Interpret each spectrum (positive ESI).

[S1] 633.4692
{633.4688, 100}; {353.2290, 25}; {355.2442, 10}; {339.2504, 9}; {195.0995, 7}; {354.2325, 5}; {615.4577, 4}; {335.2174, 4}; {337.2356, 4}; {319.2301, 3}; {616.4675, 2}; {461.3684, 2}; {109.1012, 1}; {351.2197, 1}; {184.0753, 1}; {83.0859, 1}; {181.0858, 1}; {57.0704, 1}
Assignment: Best ion formula, uncertain: C36H66NaO7+. This scan alone may not settle the call. Confidence 0.79. Retention 5.7 min.
Chance of each structure for C36H66O7 [M+Na]+: 0.06 CCCCCCC(O)CC=CCCCCCCCC(=O)OOOC(=O)CCCCCCCC=CCC(O)CCCCCC; 0.04 CCCCCC=CCC(O)C(O)CCCCCCCC(=O)OOC(=O)CCCCCCCC=CCC(O)CCCCCC (in silico); 0.90 not listed
Assigned peaks: 633.4688: C36H66NaO7+ precursor; 615.4577: C36H64NaO6+ (H2O lost); 355.2442: C18H36NaO5+; 353.2290: C18H34NaO5+; 335.2174: C18H32NaO4+; 195.0995: C9H16NaO3+; 181.0858: C10H13O3+; 109.1012: C8H13+; 83.0859: C6H11+; 57.0704: C4H9+

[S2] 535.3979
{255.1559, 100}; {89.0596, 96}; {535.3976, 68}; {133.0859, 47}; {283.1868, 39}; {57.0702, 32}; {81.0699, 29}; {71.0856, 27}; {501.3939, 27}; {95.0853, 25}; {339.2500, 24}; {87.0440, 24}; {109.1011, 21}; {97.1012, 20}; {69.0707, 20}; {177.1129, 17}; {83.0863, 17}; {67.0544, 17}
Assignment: Fragments with one fitting formula: 109.1011 C8H13+, 97.1012 C7H13+, 95.0853 C7H11+, 89.0596 C4H9O2+, 87.0440 C4H7O2+, 83.0863 C6H11+, 81.0699 C6H9+, 71.0856 C5H11+, 69.0707 C5H9+, 67.0544 C5H7+, 57.0702 C4H9+. Often a marker: 89.0596 (polyethylene glycol unit); isomers are possible. Retention 5.7 min.

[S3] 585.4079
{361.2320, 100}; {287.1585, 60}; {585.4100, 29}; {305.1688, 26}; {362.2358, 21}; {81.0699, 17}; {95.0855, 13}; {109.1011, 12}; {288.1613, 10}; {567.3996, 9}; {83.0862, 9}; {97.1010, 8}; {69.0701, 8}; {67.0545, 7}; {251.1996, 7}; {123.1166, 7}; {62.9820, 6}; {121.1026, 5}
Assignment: Candidate ion formulas, none certain: C35H57N2O3S+ (score 0.60, explains 87%). Assuming C35H57N2O3S+: assigned ions: 567.3996 C35H55N2O2S+, 361.2320 C21H33N2OS+, 305.1688 C17H25N2OS+, 287.1585 C17H23N2S+, 251.1996 C16H27O2+, 123.1166 C9H15+, 109.1011 C8H13+, 97.1010 C7H13+, 95.0855 C7H11+, 83.0862 C6H11+, 81.0699 C6H9+, 69.0701 C5H9+, 67.0545 C5H7+. Retention 5.7 min.

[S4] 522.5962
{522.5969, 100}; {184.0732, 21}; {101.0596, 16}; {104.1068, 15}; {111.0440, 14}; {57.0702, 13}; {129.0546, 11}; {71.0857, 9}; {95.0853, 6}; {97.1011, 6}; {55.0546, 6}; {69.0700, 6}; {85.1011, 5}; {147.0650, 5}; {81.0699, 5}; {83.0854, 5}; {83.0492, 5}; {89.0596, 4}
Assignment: Fragments with one fitting formula: 104.1068 C5H14NO+, 97.1011 C7H13+, 95.0853 C7H11+, 89.0596 C4H9O2+, 85.1011 C6H13+, 83.0854 C6H11+, 81.0699 C6H9+, 71.0857 C5H11+, 69.0700 C5H9+, 57.0702 C4H9+, 55.0546 C4H7+. Often a marker: 104.1068 (choline), 89.0596 (polyethylene glycol unit); isomers are possible. Retention 5.7 min.

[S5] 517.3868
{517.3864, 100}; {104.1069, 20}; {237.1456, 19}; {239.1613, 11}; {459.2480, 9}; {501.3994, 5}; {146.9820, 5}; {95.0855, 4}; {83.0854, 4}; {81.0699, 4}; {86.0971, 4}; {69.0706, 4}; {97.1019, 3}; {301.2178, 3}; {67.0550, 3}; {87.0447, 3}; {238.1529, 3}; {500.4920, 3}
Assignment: Fragments with one fitting formula: 104.1069 C5H14NO+, 97.1019 C7H13+, 95.0855 C7H11+, 87.0447 C4H7O2+, 86.0971 C5H12N+, 83.0854 C6H11+, 81.0699 C6H9+, 69.0706 C5H9+, 67.0550 C5H7+. Often a marker: 104.1069 (choline), 86.0971 (leucine or isoleucine immonium); isomers are possible. Retention 5.7 min.

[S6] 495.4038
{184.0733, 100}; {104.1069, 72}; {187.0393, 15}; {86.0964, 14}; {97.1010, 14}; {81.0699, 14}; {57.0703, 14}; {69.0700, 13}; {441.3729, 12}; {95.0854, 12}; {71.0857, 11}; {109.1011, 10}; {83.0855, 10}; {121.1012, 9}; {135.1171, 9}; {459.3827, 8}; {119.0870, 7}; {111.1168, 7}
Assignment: Precursor loses 3 H2O to 441.3729. Fragments with one fitting formula: 135.1171 C10H15+, 121.1012 C9H13+, 111.1168 C8H15+, 109.1011 C8H13+, 104.1069 C5H14NO+, 97.1010 C7H13+, 95.0854 C7H11+, 86.0964 C5H12N+, 83.0855 C6H11+, 81.0699 C6H9+, 71.0857 C5H11+, 69.0700 C5H9+, 57.0703 C4H9+. Often a marker: 104.1069 (choline); isomers are possible. Retention 5.7 min.

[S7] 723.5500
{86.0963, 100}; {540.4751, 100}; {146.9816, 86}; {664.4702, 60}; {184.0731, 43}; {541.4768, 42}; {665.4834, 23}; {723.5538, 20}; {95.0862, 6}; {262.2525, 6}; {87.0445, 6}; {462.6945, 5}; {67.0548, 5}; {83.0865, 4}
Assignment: Fragments with one fitting formula: 95.0862 C7H11+, 87.0445 C4H7O2+, 86.0963 C5H12N+. Retention 5.7 min.

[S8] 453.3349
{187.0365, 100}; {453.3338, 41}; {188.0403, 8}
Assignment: Best ion formula, uncertain: C28H46NaO3+. Confidence 0.68. Retention 5.8 min.
Chance of each structure for C28H46O3 [M+Na]+: 0.18 Cc1cc(O)c(C=O)c2c1OC(C)(CCCC(C)CCCC(C)CCCC(C)C)CC2; 0.10 CC1=C(C)C2=C(CCC(C)(CCCC(C)CCCC(C)CCCC(C)C)O2)C(=O)C1=O; 0.07 Cc1c(O)cc2c(c1C=O)OC(C)(CCCC(C)CCCC(C)CCCC(C)C)CC2; 0.06 CC(=CCC1=C(O)C(C)=C(C)C(=O)C1=O)CCCC(C)CCCC(C)CCCC(C)C; 0.05 CC(=O)c1c(O)ccc2c1OC(C)(CCCC(C)CCCC(C)CCCC(C)C)CC2; 0.54 not listed
Assigned peaks: 453.3338: C28H46NaO3+ precursor; 187.0365: C9H8NaO3+

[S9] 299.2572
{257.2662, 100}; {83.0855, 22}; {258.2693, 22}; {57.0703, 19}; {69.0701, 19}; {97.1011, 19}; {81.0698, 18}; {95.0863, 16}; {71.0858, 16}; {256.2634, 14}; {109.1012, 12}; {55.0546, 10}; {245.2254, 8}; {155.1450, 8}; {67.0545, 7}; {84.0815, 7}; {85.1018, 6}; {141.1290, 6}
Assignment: Composition C18H35O3+; not identified further. Confidence 1.00. Retention 5.8 min.
Chance of each structure: 0.11 FA 18:1+1O, CCCCCCCCC1OC1CCCCCCCC(=O)O as [M+H]+; 0.04 6,7-dihydroxyoctadecanoic acid, CCCCCCCCCCCC(O)C(O)CCCCC(=O)O as [M+H-H2O]+; 0.04 2,12-dihydroxyoctadecanoic acid, CCCCCCC(O)CCCCCCCCCC(O)C(=O)O as [M+H-H2O]+; 0.81 not listed
Assigned peaks: 245.2254: C18H29+ (3 H2O lost); 109.1012: C8H13+ (C10H22O3 lost); 97.1011: C7H13+; 95.0863: C7H11+; 85.1018: C6H13+; 83.0855: C6H11+; 81.0698: C6H9+; 71.0858: C5H11+; 69.0701: C5H9+; 67.0545: C5H7+; 57.0703: C4H9+; 55.0546: C4H7+

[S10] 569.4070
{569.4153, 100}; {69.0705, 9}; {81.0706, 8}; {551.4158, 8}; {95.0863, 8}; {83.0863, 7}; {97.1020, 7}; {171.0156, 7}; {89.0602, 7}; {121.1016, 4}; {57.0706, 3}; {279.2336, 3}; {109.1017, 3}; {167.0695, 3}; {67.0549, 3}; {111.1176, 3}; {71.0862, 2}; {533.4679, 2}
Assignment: Fragments with one fitting formula: 121.1016 C9H13+, 111.1176 C8H15+, 109.1017 C8H13+, 97.1020 C7H13+, 95.0863 C7H11+, 89.0602 C4H9O2+, 83.0863 C6H11+, 81.0706 C6H9+, 71.0862 C5H11+, 69.0705 C5H9+, 67.0549 C5H7+, 57.0706 C4H9+. Often a marker: 89.0602 (polyethylene glycol unit); isomers are possible. Retention 5.8 min.

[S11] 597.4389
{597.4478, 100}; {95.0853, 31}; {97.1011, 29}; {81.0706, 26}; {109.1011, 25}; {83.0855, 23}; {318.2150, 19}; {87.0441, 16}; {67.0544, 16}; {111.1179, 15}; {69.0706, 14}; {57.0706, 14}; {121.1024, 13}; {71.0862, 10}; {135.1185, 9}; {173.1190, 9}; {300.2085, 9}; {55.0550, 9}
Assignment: Fragments with one fitting formula: 109.1011 C8H13+, 97.1011 C7H13+, 95.0853 C7H11+, 87.0441 C4H7O2+, 83.0855 C6H11+, 81.0706 C6H9+, 71.0862 C5H11+, 69.0706 C5H9+, 67.0544 C5H7+, 57.0706 C4H9+, 55.0550 C4H7+. Retention 5.8 min.

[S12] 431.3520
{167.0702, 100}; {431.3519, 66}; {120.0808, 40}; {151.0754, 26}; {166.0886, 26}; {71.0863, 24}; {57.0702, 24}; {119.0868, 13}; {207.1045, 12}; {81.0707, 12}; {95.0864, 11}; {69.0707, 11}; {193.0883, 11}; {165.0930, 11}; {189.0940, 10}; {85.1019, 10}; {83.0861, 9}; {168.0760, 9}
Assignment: Fragments with one fitting formula: 120.0808 C8H10N+, 95.0864 C7H11+, 85.1019 C6H13+, 83.0861 C6H11+, 81.0707 C6H9+, 71.0863 C5H11+, 69.0707 C5H9+, 57.0702 C4H9+. Often a marker: 120.0808 (phenylalanine immonium); isomers are possible. Retention 5.8 min.

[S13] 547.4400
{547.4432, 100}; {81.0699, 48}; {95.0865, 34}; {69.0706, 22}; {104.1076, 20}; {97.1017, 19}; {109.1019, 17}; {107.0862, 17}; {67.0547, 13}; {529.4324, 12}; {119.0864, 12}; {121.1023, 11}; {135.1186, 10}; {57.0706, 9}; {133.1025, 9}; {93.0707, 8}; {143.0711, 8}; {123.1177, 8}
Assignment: Precursor loses H2O to 529.4324. Fragments with one fitting formula: 143.0711 C7H11O3+, 123.1177 C9H15+, 119.0864 C9H11+, 109.1019 C8H13+, 107.0862 C8H11+, 104.1076 C5H14NO+, 97.1017 C7H13+, 95.0865 C7H11+, 93.0707 C7H9+, 81.0699 C6H9+, 69.0706 C5H9+, 67.0547 C5H7+, 57.0706 C4H9+. Often a marker: 104.1076 (choline); isomers are possible. Retention 5.8 min.

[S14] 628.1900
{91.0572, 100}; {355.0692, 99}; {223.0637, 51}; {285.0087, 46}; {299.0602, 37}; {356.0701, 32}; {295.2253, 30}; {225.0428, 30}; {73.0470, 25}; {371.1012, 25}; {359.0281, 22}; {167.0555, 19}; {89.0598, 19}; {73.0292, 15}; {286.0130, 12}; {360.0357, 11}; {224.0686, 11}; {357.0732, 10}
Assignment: Likely siloxane background ion. Confidence 0.95. Retention 5.8 min.

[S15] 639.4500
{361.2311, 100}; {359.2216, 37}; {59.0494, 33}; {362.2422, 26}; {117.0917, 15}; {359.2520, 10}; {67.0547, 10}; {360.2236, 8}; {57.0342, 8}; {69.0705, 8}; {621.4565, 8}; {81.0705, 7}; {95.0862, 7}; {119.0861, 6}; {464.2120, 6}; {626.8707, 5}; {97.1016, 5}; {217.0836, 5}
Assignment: Fragments with one fitting formula: 119.0861 C9H11+, 117.0917 C6H13O2+, 97.1016 C7H13+, 95.0862 C7H11+, 81.0705 C6H9+, 69.0705 C5H9+, 67.0547 C5H7+, 59.0494 C3H7O+, 57.0342 C3H5O+. Retention 5.8 min.

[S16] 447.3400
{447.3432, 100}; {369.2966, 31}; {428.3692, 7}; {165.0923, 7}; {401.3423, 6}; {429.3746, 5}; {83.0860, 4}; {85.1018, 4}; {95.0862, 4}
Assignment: Fragments with one fitting formula: 95.0862 C7H11+, 85.1018 C6H13+, 83.0860 C6H11+. Retention 5.8 min.

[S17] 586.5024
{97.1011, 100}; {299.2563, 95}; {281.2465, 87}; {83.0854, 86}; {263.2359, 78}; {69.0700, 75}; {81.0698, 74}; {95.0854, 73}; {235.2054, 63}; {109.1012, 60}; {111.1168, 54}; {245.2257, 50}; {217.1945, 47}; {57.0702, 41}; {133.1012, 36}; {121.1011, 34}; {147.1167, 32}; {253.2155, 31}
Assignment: Best ion formula, uncertain: C34H68NO6+. Confidence 0.68. Retention 5.8 min.
Assigned peaks: 299.2563: C18H35O3+; 281.2465: C18H33O2+; 263.2359: C18H31O+; 253.2155: C16H29O2+; 245.2257: C18H29+; 235.2054: C16H27O+; 217.1945: C16H25+; 147.1167: C11H15+; 133.1012: C10H13+; 121.1011: C9H13+; 111.1168: C8H15+; 109.1012: C8H13+; 97.1011: C7H13+; 95.0854: C7H11+; 83.0854: C6H11+; 81.0698: C6H9+; 69.0700: C5H9+; 57.0702: C4H9+

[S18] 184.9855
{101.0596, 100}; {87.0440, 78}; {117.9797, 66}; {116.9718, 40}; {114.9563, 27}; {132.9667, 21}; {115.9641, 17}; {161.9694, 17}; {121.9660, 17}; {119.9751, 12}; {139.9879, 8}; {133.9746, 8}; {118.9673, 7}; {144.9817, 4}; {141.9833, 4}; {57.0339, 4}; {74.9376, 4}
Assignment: Likely inorganic or metal-containing ion. Confidence 0.80. Retention 5.8 min.

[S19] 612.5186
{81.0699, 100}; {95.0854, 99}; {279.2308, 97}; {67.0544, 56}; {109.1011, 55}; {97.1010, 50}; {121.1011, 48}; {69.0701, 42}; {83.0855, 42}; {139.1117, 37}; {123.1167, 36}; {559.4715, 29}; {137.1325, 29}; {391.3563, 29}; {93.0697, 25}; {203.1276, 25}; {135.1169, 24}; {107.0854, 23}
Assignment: Likely the lipid FA 36:3;O4 (C36H66O6, [M+NH4]+). Confidence 0.82. Retention 5.8 min.
Assigned peaks: 559.4715: C36H63O4+ (2 H2O + NH3 lost); 391.3563: C26H47O2+; 279.2308: C18H31O2+; 203.1276: C10H19O4+; 139.1117: C9H15O+; 137.1325: C10H17+; 135.1169: C10H15+; 123.1167: C9H15+; 121.1011: C9H13+; 109.1011: C8H13+; 107.0854: C8H11+; 97.1010: C7H13+; 95.0854: C7H11+; 93.0697: C7H9+; 83.0855: C6H11+; 81.0699: C6H9+; 69.0701: C5H9+; 67.0544: C5H7+

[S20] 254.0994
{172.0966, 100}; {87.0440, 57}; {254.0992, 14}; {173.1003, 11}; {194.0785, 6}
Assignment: Tentatively 2-[acetyl(2-acetyloxyethyl)amino]ethyl acetate, CC(=O)OCCN(CCOC(C)=O)C(C)=O (C10H17NO5, [M+Na]+). Likely class: Carboxylic acids and derivatives. Confidence 0.64. Retention 5.8 min.
Chance of each structure for C10H17NO5 [M+Na]+: 0.64 2-[acetyl(2-acetyloxyethyl)amino]ethyl acetate, CC(=O)OCCN(CCOC(C)=O)C(C)=O; 0.36 not listed
Assigned peaks: 254.0992: C10H17NNaO5+ precursor; 194.0785: C8H13NNaO3+ (C2H4O2 lost); 172.0966: C8H14NO3+ (C2H3NaO2 lost); 87.0440: C4H7O2+ (C6H10NNaO3 lost)

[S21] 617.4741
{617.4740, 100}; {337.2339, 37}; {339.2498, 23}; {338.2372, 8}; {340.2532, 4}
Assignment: Best ion formula, uncertain: C36H66NaO6+. Confidence 0.68. Retention 5.8 min.
Assigned peaks: 617.4740: C36H66NaO6+ precursor; 339.2498: C18H36NaO4+; 337.2339: C18H34NaO4+

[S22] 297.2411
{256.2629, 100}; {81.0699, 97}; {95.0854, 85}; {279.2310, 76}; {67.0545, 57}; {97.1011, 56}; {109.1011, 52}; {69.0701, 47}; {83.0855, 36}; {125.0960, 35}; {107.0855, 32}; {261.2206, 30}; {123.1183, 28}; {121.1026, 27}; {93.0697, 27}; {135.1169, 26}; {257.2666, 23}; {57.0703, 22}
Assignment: Composition C18H33O3+; not identified further. Confidence 1.00. Retention 5.8 min.
Assigned peaks: 279.2310: C18H31O2+ (H2O lost); 261.2206: C18H29O+ (2 H2O lost); 135.1169: C10H15+ (C8H18O3 lost); 125.0960: C8H13O+ (C10H20O2 lost); 109.1011: C8H13+ (C10H20O3 lost); 107.0855: C8H11+ (C10H22O3 lost); 97.1011: C7H13+; 95.0854: C7H11+; 93.0697: C7H9+; 83.0855: C6H11+; 81.0699: C6H9+; 69.0701: C5H9+; 67.0545: C5H7+; 57.0703: C4H9+

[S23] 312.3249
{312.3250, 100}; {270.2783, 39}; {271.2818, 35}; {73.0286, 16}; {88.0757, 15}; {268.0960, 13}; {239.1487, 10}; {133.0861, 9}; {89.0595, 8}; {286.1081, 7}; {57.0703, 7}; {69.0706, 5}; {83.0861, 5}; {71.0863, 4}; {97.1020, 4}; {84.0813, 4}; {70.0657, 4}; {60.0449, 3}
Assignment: Best ion formula, uncertain: C20H42NO+. Retention 5.8 min.

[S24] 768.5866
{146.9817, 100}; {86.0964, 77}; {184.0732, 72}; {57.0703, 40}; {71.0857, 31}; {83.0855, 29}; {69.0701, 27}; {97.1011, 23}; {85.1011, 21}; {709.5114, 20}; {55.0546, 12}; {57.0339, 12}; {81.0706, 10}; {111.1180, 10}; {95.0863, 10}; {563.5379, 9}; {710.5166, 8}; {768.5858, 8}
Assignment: Best ion formula, uncertain: C42H84NNaO7P+. Likely class: Glycerophospholipids. Confidence 0.85. Retention 5.8 min.
Assigned peaks: 768.5858: C42H84NNaO7P+ precursor; 709.5114: C39H75NaO7P+ (C3H9N lost); 146.9817: C2H5NaO4P+; 97.1011: C7H13+; 95.0863: C7H11+; 86.0964: C5H12N+; 85.1011: C6H13+; 83.0855: C6H11+; 81.0706: C6H9+; 71.0857: C5H11+; 69.0701: C5H9+; 57.0703: C4H9+; 57.0339: C3H5O+; 55.0546: C4H7+

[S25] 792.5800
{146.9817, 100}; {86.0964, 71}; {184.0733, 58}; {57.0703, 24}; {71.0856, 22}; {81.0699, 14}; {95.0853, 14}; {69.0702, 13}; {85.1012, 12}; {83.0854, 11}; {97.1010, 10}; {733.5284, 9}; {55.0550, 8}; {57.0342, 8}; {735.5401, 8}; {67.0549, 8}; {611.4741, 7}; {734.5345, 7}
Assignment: Best ion formula, uncertain: C42H83NO10P+. This scan alone may not settle the call. Confidence 0.87. Retention 5.8 min.
Assigned peaks: 734.5345: C39H77NO9P+ (C3H6O lost); 184.0733: C5H15NO4P+; 97.1010: C7H13+; 95.0853: C7H11+; 86.0964: C5H12N+; 85.1012: C6H13+; 83.0854: C6H11+; 81.0699: C6H9+; 71.0856: C5H11+; 69.0702: C5H9+; 67.0549: C5H7+; 57.0703: C4H9+; 57.0342: C3H5O+; 55.0550: C4H7+

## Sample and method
Organism or sample type: Homo sapiens
Instrument: Q Exactive
Preparation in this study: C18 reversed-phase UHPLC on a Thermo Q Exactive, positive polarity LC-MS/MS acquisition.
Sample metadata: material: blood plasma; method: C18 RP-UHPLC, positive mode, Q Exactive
Project: ONR HumanStudy
